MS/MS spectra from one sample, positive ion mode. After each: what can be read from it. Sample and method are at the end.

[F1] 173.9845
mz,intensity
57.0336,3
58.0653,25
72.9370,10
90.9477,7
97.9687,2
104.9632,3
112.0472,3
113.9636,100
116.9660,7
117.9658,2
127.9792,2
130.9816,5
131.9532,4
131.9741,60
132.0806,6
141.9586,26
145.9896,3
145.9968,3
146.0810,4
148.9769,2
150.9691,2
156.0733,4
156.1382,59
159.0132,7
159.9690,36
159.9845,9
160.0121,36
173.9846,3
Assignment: Probably not a sample metabolite as such: iron adduct ion, FeC4H8NO3+. Confidence 0.97. Elutes at 146 s.

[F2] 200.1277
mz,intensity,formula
58.0653,19,
59.0686,10,
74.0963,44,
75.0996,14,
89.0596,29,C4H9O2+
98.8733,7,
100.0756,21,
101.0790,8,
114.0555,8,
120.0807,14,
121.0647,32,C8H9O+ (C2H9NO2 lost)
123.1169,16,C9H15+ (CH3NO3 lost)
124.1201,47,
126.0913,40,
127.0943,45,
128.9506,9,
144.9972,11,
154.0862,16,C8H12NO2+ (C2H6O lost)
172.0964,13,C8H14NO3+ (C2H4 lost)
182.0282,11,
183.1019,16,C10H15O3+ (NH3 lost)
183.1571,46,
186.0236,38,
186.9506,8,
200.1279,100,C10H18NO3+ precursor
Assignment: Ion formula probably C10H18NO3+. Confidence 0.81. Elutes at 146 s.

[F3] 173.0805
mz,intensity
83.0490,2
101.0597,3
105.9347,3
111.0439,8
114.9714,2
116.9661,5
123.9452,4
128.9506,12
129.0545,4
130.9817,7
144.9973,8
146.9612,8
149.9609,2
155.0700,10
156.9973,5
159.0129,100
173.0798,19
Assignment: Ion formula probably C8H13O4+. May be an in-source fragment. Much of the strong signal is not assigned to this ion. Elutes at 147 s.

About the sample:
MS platform: Q Exactive HF
Setting: river, Luxembourg monitoring
Extract: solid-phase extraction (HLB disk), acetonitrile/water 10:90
Material: river surface water
Method: LC-HRMS Q Exactive HF, positive mode
Data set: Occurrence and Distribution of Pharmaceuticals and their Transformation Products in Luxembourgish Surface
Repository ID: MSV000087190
